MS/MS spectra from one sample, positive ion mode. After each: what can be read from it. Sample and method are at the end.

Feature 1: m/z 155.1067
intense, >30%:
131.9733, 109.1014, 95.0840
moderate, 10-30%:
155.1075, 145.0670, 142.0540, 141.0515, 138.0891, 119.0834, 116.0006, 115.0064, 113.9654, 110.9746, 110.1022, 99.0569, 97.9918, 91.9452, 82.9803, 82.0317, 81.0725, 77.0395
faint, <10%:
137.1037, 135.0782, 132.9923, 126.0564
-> Best ion formula, uncertain: C9H15O2+. Much of the strong signal is not assigned to this ion. Retention 3.2 min.

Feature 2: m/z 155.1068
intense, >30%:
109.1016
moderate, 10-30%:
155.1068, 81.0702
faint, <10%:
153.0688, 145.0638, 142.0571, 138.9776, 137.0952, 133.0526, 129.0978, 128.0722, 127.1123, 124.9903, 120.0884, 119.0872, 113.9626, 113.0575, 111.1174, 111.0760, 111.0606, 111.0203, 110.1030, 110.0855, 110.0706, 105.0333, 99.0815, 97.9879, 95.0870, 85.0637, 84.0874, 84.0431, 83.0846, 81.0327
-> Ion C9H15O2+, likely [M+H]+ of C9H14O2; structure open. A better scan would help confirm this. (p = 0.85). Retention 3.2 min.
Assigned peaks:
  81.0702 = C6H9+ (loss of C3H6O2)
  83.0846 = C6H11+ (loss of C3H4O2)
  109.1016 = C8H13+ (loss of CH2O2)
  137.0952 = C9H13O+ (loss of H2O)
  155.1068 = C9H15O2+ precursor

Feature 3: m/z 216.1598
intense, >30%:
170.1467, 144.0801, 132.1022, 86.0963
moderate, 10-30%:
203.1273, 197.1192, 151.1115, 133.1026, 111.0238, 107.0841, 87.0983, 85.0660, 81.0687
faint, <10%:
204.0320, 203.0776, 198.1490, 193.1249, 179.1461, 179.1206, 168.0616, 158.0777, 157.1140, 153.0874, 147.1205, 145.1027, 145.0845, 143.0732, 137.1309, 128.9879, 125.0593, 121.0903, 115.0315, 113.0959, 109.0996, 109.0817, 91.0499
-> Ion C11H22NO3+, likely [M+H]+ of C11H21NO3; structure open. Retention 3.3 min.

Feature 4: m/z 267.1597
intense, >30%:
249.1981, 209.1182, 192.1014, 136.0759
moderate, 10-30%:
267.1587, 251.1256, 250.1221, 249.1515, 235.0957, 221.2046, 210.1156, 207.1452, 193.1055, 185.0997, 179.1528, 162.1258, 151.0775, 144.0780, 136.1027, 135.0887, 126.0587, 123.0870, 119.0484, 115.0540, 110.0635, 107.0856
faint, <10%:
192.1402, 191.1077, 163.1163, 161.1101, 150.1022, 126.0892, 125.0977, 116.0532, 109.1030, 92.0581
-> Best ion formula, uncertain: C15H23O4+. A better scan would help confirm this. Much of the strong signal is not assigned to this ion. Retention 3.1 min.

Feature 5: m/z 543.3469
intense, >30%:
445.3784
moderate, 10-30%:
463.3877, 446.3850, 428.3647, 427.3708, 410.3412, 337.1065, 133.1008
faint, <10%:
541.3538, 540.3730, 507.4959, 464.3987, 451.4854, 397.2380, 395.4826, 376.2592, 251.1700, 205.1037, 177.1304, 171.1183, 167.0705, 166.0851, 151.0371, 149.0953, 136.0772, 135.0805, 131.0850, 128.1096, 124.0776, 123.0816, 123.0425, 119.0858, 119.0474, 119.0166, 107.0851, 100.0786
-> Best ion formula, uncertain: C28H51N2O6S+. (p = 0.50). Retention 3.3 min.
Assigned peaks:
  107.0851 = C8H11+
  119.0166 = C4H7O2S+
  119.0858 = C9H11+
  131.0850 = C10H11+
  133.1008 = C10H13+
  135.0805 = C9H11O+
  149.0953 = C10H13O+
  167.0705 = C9H11O3+
  177.1304 = C9H21OS+
  205.1037 = C13H17S+
  427.3708 = C25H51N2OS+
  445.3784 = C28H49N2O2+ (loss of H2O4S)

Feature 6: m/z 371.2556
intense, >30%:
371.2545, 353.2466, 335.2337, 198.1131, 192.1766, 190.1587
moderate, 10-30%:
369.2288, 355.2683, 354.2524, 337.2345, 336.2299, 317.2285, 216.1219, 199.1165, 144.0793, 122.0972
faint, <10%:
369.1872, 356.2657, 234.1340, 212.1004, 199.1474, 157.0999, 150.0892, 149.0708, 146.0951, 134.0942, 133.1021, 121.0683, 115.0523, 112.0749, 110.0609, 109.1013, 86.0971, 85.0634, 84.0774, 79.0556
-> Losses from the precursor: 2 H2O to 335.2337. Small ions: 109.1013 C8H13+. Retention 3.2 min.

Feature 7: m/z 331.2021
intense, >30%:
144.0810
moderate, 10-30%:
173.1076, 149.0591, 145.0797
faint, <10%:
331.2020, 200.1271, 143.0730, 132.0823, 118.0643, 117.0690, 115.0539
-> Ion C19H27N2O3+, likely [M+H]+ of C19H26N2O3; structure open. Class: Indoles and derivatives. (p = 0.83). Retention 3.3 min.
Assigned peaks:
  144.0810 = C10H10N+
  149.0591 = C9H9O2+
  173.1076 = C11H13N2+
  200.1271 = C10H18NO3+
  331.2020 = C19H27N2O3+ precursor

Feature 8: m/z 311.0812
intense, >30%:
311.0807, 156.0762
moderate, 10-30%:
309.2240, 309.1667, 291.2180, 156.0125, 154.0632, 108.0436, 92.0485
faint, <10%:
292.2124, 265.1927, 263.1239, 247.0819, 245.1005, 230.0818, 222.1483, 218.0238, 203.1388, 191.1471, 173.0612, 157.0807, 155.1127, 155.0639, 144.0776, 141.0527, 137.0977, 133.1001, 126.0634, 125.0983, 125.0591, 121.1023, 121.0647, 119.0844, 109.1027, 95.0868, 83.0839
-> [M+H]+ of C12H14N4O4S; best candidate, uncertain: Sulfadimethoxine, COc1cc(NS(=O)(=O)c2ccc(N)cc2)nc(OC)n1. Class: Benzene and substituted derivatives. (p = 0.56). Retention 3.2 min.
Candidates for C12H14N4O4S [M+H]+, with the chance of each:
  Sulfadimethoxine, COc1cc(NS(=O)(=O)c2ccc(N)cc2)nc(OC)n1 56%
  Sulfadoxine, COc1ncnc(NS(=O)(=O)c2ccc(N)cc2)c1OC 30%
  sulphamoprine, COc1cc(OC)nc(NS(=O)(=O)c2ccc(N)cc2)n1 4%
  none of these 10%
Assigned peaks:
  92.0485 = C6H6N+
  108.0436 = C6H6NO+
  121.0647 = C8H9O+
  125.0591 = C7H9O2+
  133.1001 = C10H13+
  144.0776 = C5H10N3O2+
  154.0632 = C8H10O3+•
  156.0762 = C6H10N3O2+
  218.0238 = C6H8N3O4S+ (loss of C6H7N)
  247.0819 = C11H11N4O3+ (loss of CH4OS)
  311.0807 = C12H15N4O4S+ precursor

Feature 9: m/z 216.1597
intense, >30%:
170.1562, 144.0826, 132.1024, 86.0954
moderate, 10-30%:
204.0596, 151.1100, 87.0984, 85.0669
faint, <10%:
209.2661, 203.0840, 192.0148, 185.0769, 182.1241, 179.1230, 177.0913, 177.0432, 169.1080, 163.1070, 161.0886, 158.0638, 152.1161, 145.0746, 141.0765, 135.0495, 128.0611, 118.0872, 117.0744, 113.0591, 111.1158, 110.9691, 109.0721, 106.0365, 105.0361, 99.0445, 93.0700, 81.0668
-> Ion C11H22NO3+, likely [M+H]+ of C11H21NO3; structure open. Class: Carboxylic acids and derivatives. (p = 0.81). Retention 3.3 min.
Assigned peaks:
  86.0954 = C5H12N+
  93.0700 = C7H9+
  99.0445 = C5H7O2+
  111.1158 = C8H15+
  113.0591 = C6H9O2+
  118.0872 = C5H12NO2+ (loss of C6H10O)
  132.1024 = C6H14NO2+ (loss of C5H8O)

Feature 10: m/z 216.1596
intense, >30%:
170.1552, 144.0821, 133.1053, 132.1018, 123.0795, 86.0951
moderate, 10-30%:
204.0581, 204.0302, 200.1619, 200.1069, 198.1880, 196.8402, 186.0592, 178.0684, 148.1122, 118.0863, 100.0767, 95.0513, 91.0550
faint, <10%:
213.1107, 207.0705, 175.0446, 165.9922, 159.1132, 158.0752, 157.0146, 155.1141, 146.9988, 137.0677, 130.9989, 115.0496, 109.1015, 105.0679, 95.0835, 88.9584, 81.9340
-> Ion C11H22NO3+, likely [M+H]+ of C11H21NO3; structure open. Retention 3.4 min.

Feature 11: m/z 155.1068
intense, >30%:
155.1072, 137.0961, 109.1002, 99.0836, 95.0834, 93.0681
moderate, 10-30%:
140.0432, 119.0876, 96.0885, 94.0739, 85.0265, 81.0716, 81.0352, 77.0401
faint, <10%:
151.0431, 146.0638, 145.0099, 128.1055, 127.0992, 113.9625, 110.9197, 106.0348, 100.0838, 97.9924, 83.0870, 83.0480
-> Ion formula C9H15O2+; adduct and structure open. A better scan would help confirm this. Retention 3.3 min.

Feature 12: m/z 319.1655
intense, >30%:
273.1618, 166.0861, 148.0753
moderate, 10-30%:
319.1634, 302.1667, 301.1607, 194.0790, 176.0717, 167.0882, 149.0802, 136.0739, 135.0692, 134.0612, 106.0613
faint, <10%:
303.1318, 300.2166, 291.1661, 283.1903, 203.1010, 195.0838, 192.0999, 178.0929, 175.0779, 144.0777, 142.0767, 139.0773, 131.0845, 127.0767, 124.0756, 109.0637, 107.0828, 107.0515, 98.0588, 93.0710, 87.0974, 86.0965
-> Ion C17H23N2O4+, likely [M+H]+ of C17H22N2O4; structure open. A better scan would help confirm this. (p = 0.76). Retention 3.1 min.
Candidates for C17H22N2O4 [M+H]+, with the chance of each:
  CCc1c(Cc2[nH]c(C(=O)O)c(C)c2CC)[nH]c(C(=O)O)c1C 17%
  none of these 83%
Assigned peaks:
  86.0965 = C5H12N+
  124.0756 = C7H10NO+
  131.0845 = C10H11+
  148.0753 = C9H10NO+
  166.0861 = C9H12NO2+
  319.1634 = C17H23N2O4+ precursor

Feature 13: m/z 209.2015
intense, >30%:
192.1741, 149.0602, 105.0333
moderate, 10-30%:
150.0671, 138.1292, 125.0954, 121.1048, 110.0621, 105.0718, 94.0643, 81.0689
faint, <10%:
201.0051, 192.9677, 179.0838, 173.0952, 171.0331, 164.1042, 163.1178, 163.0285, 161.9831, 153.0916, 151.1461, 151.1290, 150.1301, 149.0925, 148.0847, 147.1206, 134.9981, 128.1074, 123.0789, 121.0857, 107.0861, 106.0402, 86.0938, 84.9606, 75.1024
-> Best ion formula, uncertain: C13H25N2+. Much of the strong signal is not assigned to this ion. Retention 3.4 min.

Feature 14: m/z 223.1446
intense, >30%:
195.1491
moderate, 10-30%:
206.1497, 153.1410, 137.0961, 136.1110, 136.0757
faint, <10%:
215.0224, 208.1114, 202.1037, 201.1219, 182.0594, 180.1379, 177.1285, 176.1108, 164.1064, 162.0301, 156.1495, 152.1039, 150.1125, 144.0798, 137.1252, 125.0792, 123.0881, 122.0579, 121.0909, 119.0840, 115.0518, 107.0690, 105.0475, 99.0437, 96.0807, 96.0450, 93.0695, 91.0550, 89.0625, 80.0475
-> Best ion formula, uncertain: C12H19N2O2+. (p = 0.79). Retention 3.1 min.
Assigned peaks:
  91.0550 = C7H7+
  93.0695 = C7H9+
  96.0450 = C5H6NO+
  96.0807 = C6H10N+
  99.0437 = C5H7O2+
  136.0757 = C8H10NO+ (loss of C4H9NO)
  137.0961 = C9H13O+ (loss of C3H6N2O)
  144.0798 = C10H10N+ (loss of C2H9NO2)
  164.1064 = C10H14NO+ (loss of C2H5NO)
  180.1379 = C11H18NO+ (loss of HNCO)
  195.1491 = C11H19N2O+ (loss of CO)

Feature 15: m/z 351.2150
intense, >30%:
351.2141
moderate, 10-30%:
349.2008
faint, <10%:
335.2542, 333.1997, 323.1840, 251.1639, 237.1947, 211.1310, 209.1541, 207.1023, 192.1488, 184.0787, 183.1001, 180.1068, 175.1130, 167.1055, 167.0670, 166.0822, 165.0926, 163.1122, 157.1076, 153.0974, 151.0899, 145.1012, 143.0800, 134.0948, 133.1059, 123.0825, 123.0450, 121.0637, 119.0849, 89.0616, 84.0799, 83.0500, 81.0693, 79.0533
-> Losses from the precursor: C2H4 to 323.1840. Small ions: 145.1012 C11H13+, 81.0693 C6H9+. Retention 3.3 min.

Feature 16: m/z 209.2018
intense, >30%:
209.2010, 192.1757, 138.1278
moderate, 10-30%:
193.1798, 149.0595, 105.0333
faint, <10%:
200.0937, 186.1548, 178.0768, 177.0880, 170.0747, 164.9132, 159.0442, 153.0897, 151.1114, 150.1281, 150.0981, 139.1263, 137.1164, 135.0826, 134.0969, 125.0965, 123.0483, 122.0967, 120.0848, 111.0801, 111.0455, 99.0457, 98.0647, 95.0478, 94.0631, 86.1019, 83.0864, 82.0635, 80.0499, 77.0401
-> Best ion formula, uncertain: C13H25N2+. A better scan would help confirm this. Retention 3.3 min.

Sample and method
Sample origin: Homo sapiens
MS platform: maXis
Sample: recent antibiotic use: <6 months; material: stool; extract: ethanol extraction
Title: CMI - UVA Fecal Metabolomics 10.11.2018
